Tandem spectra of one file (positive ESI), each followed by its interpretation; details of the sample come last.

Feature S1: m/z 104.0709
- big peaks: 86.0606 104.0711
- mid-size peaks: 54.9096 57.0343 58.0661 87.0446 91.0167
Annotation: Assigned ions: 87.0446 C4H7O2+, 86.0606 C4H8NO+, 58.0661 C3H8N+, 57.0343 C3H5O+. Tentatively 3-aminoisobutanoic acid, CC(CN)C(=O)O (C4H9NO2, [M+H]+). Confidence 0.61. Retention 1302 s. Collision energy 35.
Candidates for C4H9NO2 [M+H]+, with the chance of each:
61% 3-aminoisobutanoic acid, CC(CN)C(=O)O
39% other

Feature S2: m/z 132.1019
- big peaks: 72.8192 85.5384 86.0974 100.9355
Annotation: Likely formula C6H13NO2 ([M+H]+, ion C6H14NO2+). Class: Carboxylic acids and derivatives. This scan alone may not settle the call. Confidence 0.93. The spectrum may be mixed. Retention 1298 s. Collision energy 35.
Candidates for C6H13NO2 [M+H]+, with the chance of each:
45% Leucine, CC(C)CC(N)C(=O)O
6% Isoleucine, CCC(C)C(N)C(=O)O
49% other

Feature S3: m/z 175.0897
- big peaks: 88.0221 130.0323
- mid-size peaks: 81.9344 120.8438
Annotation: Tentatively N,N-dimethylmorpholine-4-carbothioamide, CN(C)C(=S)N1CCOCC1 (C7H14N2OS, [M+H]+). This scan alone may not settle the call. Confidence 0.55. Retention 1298 s. Collision energy 35.
Candidates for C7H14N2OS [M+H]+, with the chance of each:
55% N,N-dimethylmorpholine-4-carbothioamide, CN(C)C(=S)N1CCOCC1
45% other

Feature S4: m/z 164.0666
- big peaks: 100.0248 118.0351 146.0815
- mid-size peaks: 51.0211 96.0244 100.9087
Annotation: Probably not a sample metabolite as such: magnesium adduct ion, MgC6H10N3O+. Confidence 0.65. Retention 1316 s. Collision energy 35.

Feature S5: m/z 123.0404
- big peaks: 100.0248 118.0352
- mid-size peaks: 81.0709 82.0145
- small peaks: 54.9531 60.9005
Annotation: Probably not a sample metabolite as such: magnesium adduct ion, MgC4H7N2O+. Confidence 0.92. Retention 1322 s. Collision energy 35.

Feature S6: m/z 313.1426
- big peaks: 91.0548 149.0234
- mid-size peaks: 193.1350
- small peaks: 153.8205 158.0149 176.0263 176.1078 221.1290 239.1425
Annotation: [M+H]+ of C19H20O4; probably Benzyl butyl phthalate, CCCCOC(=O)c1ccccc1C(=O)OCc1ccccc1 or a near isomer. Class: Benzene and substituted derivatives. Confidence 0.86. Retention 1309 s. Collision energy 35.
Candidates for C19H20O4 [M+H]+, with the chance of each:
86% Benzyl butyl phthalate, CCCCOC(=O)c1ccccc1C(=O)OCc1ccccc1
14% other

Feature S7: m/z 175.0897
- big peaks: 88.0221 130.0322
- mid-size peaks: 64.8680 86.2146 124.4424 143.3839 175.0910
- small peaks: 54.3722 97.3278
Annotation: Tentatively N,N-dimethylmorpholine-4-carbothioamide, CN(C)C(=S)N1CCOCC1 (C7H14N2OS, [M+H]+). Confidence 0.59. Retention 1323 s. Collision energy 35.
Candidates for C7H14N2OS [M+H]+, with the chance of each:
59% N,N-dimethylmorpholine-4-carbothioamide, CN(C)C(=S)N1CCOCC1
41% other

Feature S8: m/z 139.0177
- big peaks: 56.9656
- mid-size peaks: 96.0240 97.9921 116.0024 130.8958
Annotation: Probably not a sample metabolite as such: calcium adduct ion, CaC4H7N2O+. This scan alone may not settle the call. Confidence 0.90. Retention 1315 s. Collision energy 35.

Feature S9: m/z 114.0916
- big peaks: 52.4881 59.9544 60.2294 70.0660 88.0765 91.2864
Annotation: Ion formula C6H12NO+; adduct and structure open. Confidence 0.92. The spectrum may be mixed. Retention 1312 s. Collision energy 35.
Candidates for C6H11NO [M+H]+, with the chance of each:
26% 2,4,5-trimethyl-2,5-dihydro-1,3-oxazole, CC1=NC(C)OC1C
74% other

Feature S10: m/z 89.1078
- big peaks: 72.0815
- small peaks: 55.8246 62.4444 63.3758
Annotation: Likely Putrescine, NCCCCN (C4H12N2, [M+H]+). Class: Organonitrogen compounds. This scan alone may not settle the call. Confidence 0.83. Retention 1291 s. Collision energy 35.
Candidates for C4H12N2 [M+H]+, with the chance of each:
83% Putrescine, NCCCCN
17% other

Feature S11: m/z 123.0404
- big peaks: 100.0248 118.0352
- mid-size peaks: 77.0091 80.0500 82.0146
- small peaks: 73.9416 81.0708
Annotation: Probably not a sample metabolite as such: magnesium adduct ion, MgC4H7N2O+. Confidence 0.92. Retention 1291 s. Collision energy 35.

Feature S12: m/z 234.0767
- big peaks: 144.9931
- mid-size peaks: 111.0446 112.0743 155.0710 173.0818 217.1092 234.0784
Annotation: Assigned ions: 144.9931 C3H6NaO3S+, 112.0743 C4H11NNaO+, 111.0446 C6H7O2+. Tentatively C[N+](C)(CCO)CCCS(=O)(=O)[O-] (C7H17NO4S, [M+Na]+). Class: Organic sulfonic acids and derivatives. Confidence 0.59. Retention 1305 s. Collision energy 35.
Candidates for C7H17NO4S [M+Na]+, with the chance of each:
59% C[N+](C)(CCO)CCCS(=O)(=O)[O-]
41% other

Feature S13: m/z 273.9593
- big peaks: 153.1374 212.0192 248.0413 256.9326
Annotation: Best ion formula, uncertain: C5H6ClN5NaOS2+. This scan alone may not settle the call. Some main peaks are unassigned, so the spectrum may be mixed. Retention 1298 s. Collision energy 35.

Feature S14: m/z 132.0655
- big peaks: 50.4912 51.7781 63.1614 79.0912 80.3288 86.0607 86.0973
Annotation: Likely formula C5H9NO3 ([M+H]+, ion C5H10NO3+). Some main peaks are unassigned, so the spectrum may be mixed. The spectrum may be mixed. Retention 1315 s. Collision energy 35.

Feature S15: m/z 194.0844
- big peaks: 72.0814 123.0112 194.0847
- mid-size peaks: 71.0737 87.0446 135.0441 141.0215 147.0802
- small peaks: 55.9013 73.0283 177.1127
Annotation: Best ion formula, uncertain: C7H16NO3S+. Confidence 0.77. Retention 1305 s. Collision energy 35.

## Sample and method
Organism or sample type: Mus musculus
MS platform: Thermo Q Exactive Orbitrap
Preparation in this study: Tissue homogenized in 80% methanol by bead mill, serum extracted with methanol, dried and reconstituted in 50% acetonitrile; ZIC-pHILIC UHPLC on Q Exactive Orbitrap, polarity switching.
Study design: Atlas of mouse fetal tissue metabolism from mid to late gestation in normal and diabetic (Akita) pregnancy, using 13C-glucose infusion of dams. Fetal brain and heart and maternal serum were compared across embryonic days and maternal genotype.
Run details: health: normal pregnancy (euglycemic); time: embryonic day 18; material: fetal brain; treatment: 13C-glucose infusion of dam for 3 hours; genotype: wild type dam
Title: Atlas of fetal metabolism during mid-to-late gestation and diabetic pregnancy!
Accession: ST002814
